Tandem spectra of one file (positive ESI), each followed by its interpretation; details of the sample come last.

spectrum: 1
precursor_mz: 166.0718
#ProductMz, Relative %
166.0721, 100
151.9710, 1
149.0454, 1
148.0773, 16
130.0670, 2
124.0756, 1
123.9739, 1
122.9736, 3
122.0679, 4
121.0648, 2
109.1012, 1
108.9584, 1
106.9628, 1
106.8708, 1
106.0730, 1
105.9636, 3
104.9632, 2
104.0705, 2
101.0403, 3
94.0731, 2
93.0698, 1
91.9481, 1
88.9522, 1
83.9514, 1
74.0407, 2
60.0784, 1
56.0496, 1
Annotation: By mass alone: 149.0454 C6H5N4O+, 121.0648 C8H9O+, 104.0705 C4H10NO2+, 93.0698 C7H9+, 56.0496 C3H6N+. No formula scored well. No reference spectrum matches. Retention 134 s.

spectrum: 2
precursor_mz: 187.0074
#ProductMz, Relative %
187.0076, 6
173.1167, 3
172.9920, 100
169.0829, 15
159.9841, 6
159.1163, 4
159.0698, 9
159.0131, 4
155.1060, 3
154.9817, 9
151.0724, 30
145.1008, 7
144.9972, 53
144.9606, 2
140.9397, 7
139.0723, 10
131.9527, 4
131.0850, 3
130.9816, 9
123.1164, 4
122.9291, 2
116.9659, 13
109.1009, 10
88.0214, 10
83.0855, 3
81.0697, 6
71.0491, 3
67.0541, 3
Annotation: Losses from the precursor: C2H2O to 144.9972. No formula scored well. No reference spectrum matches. Retention 140 s.

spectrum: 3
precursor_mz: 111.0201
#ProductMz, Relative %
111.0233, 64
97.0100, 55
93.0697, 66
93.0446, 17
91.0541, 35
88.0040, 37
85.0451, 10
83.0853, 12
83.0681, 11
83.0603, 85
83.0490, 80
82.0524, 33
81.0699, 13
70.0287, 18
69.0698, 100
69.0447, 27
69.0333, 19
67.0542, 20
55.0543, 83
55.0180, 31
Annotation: Ion formula probably C4H8KO+. This ion alone may not settle the call. Retention 154 s.

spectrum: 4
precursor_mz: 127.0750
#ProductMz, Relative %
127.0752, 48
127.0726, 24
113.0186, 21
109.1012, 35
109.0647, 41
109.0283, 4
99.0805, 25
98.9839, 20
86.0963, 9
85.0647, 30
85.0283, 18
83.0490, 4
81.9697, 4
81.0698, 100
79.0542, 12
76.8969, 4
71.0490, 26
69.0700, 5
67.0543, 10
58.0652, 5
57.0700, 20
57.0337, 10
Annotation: Likely formula C7H10O2 ([M+H]+, ion C7H11O2+). Retention 168 s.
Candidates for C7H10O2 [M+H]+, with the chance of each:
  5-methylhex-4-ene-2,3-dione, CC(=O)C(=O)C=C(C)C 0.12
  2-oxohept-3-enal, CCCC=CC(=O)C=O 0.06
  CC1CC(C)C(=O)C1=O 0.06
  2-methylhex-2-enedial, CC(C=O)=CCCC=O 0.05
  other 0.71
Peak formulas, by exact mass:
  m/z 57.0337 C3H5O+
  m/z 57.0700 C4H9+
  m/z 67.0543 C5H7+
  m/z 69.0700 C5H9+
  m/z 71.0490 C4H7O+
  m/z 79.0542 C6H7+
  m/z 81.0698 C6H9+
  m/z 83.0490 C5H7O+
  m/z 85.0283 C4H5O2+
  m/z 85.0647 C5H9O+
  m/z 99.0805 C6H11O+
  m/z 109.0647 C7H9O+
  m/z 127.0752 precursor

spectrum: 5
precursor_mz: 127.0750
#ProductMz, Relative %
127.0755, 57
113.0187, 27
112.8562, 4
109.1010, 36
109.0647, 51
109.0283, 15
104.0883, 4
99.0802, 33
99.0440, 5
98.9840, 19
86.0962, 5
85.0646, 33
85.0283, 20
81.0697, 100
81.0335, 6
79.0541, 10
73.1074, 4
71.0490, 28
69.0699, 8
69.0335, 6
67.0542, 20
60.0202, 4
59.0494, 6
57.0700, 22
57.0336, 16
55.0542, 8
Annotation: Likely formula C7H10O2 ([M+H]+, ion C7H11O2+). Retention 226 s.
Candidates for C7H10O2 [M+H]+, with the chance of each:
  5-methylhex-4-ene-2,3-dione, CC(=O)C(=O)C=C(C)C 0.12
  2-oxohept-3-enal, CCCC=CC(=O)C=O 0.06
  CC1CC(C)C(=O)C1=O 0.06
  2-methylhex-2-enedial, CC(C=O)=CCCC=O 0.05
  other 0.71
Peak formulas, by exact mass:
  m/z 55.0542 C4H7+
  m/z 57.0336 C3H5O+
  m/z 57.0700 C4H9+
  m/z 59.0494 C3H7O+
  m/z 67.0542 C5H7+
  m/z 69.0335 C4H5O+
  m/z 69.0699 C5H9+
  m/z 71.0490 C4H7O+
  m/z 79.0541 C6H7+
  m/z 81.0335 C5H5O+
  m/z 81.0697 C6H9+
  m/z 85.0283 C4H5O2+
  m/z 85.0646 C5H9O+
  m/z 99.0440 C5H7O2+
  m/z 99.0802 C6H11O+
  m/z 109.0647 C7H9O+
  m/z 127.0755 precursor

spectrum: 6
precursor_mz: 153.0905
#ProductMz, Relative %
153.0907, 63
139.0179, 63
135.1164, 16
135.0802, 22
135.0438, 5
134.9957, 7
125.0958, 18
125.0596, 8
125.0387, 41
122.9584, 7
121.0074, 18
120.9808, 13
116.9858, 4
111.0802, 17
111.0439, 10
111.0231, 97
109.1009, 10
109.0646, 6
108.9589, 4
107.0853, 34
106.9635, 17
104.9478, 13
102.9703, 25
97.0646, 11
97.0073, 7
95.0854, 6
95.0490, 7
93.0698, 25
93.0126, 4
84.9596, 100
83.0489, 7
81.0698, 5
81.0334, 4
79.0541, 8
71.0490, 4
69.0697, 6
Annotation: Composition C9H13O2+; not identified further. Much of the strong signal is not assigned to this ion. Retention 241 s.

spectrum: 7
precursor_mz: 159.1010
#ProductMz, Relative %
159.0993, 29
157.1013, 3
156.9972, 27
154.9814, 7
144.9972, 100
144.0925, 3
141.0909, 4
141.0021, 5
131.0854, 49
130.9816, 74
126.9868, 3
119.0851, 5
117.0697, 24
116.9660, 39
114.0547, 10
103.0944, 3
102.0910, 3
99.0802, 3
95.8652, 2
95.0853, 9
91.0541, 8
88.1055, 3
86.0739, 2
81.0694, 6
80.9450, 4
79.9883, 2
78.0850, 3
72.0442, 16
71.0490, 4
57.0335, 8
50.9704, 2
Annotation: Ion formula probably C8H15O3+. This ion alone may not settle the call. Retention 252 s.

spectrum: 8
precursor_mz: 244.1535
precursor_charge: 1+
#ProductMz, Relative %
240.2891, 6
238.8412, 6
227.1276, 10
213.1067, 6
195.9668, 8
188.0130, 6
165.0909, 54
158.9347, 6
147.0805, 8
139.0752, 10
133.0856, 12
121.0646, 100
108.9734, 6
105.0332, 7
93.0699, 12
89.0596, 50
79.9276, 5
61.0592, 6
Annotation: Tentatively 2-[2-(2-phenoxyethoxy)ethoxy]ethanol, OCCOCCOCCOc1ccccc1 or a related isomer (C12H18O4, [M+NH4]+). Retention 288 s.
Candidates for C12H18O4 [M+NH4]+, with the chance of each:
  2-[2-(2-phenoxyethoxy)ethoxy]ethanol, OCCOCCOCCOc1ccccc1 0.43
  other 0.57
Peak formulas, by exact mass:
  m/z 89.0596 C4H9O2+
  m/z 93.0699 C7H9+
  m/z 105.0332 C7H5O+
  m/z 121.0646 C8H9O+
  m/z 133.0856 C6H13O3+
  m/z 139.0752 C8H11O2+
  m/z 147.0805 C10H11O+
  m/z 165.0909 C10H13O2+
  m/z 227.1276 C12H19O4+

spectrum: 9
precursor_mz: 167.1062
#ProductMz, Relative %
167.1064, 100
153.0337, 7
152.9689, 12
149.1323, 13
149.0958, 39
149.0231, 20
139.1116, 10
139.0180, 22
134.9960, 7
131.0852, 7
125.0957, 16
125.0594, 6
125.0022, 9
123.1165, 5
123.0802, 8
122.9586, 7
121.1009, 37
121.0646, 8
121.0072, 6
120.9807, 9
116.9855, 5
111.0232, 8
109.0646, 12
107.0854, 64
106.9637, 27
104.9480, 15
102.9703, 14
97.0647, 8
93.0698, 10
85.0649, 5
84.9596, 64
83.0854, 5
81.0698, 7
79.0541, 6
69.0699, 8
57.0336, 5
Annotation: Composition C10H15O2+; not identified further. This ion alone may not settle the call. Retention 415 s.
Peak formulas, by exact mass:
  m/z 57.0336 C3H5O+
  m/z 69.0699 C5H9+
  m/z 79.0541 C6H7+
  m/z 81.0698 C6H9+
  m/z 83.0854 C6H11+
  m/z 85.0649 C5H9O+
  m/z 93.0698 C7H9+
  m/z 97.0647 C6H9O+
  m/z 107.0854 C8H11+
  m/z 109.0646 C7H9O+
  m/z 121.0646 C8H9O+
  m/z 121.1009 C9H13+
  m/z 123.0802 C8H11O+
  m/z 123.1165 C9H15+
  m/z 125.0594 C7H9O2+
  m/z 125.0957 C8H13O+
  m/z 131.0852 C10H11+
  m/z 139.1116 C9H15O+
  m/z 149.0958 C10H13O+
  m/z 167.1064 precursor

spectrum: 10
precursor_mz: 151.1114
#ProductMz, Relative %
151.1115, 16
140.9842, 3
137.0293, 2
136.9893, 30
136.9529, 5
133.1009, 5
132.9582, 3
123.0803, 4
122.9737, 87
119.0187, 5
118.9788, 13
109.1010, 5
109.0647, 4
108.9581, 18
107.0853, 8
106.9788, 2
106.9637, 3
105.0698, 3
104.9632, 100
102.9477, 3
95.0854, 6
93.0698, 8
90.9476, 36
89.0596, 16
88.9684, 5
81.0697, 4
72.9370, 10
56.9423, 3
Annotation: Ion formula probably C10H15O+. Much of the strong signal is not assigned to this ion. Retention 426 s.

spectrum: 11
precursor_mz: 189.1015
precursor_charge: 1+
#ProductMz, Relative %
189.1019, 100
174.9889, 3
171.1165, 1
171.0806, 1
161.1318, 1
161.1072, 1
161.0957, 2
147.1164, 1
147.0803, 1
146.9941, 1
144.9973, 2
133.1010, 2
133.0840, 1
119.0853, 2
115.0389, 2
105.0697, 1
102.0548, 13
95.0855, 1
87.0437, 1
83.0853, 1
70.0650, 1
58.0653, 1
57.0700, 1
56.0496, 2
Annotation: Ion formula probably C11H13N2O+. This ion alone may not settle the call. Retention 459 s.

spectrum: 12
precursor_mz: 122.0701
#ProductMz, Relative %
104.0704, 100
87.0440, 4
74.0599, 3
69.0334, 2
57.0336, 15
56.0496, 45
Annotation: By mass alone: 57.0336 C3H5O+, 56.0496 C3H6N+. No formula scored well. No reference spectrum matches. Retention 502 s.

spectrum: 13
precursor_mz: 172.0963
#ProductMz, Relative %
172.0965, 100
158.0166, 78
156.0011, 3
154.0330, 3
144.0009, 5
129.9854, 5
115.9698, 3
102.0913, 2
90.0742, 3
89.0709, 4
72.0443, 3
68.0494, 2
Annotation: Ion formula probably C8H14NO3+. Possibly formed in the source. Retention 514 s.

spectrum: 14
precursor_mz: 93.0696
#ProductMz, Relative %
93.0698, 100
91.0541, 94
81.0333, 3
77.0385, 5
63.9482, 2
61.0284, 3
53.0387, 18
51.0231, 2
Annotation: Composition C7H9+; not identified further. Retention 631 s.

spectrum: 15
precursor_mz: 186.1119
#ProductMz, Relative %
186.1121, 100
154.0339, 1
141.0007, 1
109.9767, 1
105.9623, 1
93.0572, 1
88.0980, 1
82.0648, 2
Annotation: Likely formula C9H15NO3 ([M+H]+, ion C9H16NO3+). Retention 642 s.

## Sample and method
Acquired on: Q Exactive HF
Study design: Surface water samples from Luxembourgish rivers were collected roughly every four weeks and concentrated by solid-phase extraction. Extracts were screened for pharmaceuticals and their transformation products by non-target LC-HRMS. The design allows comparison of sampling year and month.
Setting: river, Luxembourg monitoring
Extract: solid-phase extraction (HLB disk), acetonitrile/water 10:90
Material: river surface water
Method: LC-HRMS Q Exactive HF, positive mode
Project: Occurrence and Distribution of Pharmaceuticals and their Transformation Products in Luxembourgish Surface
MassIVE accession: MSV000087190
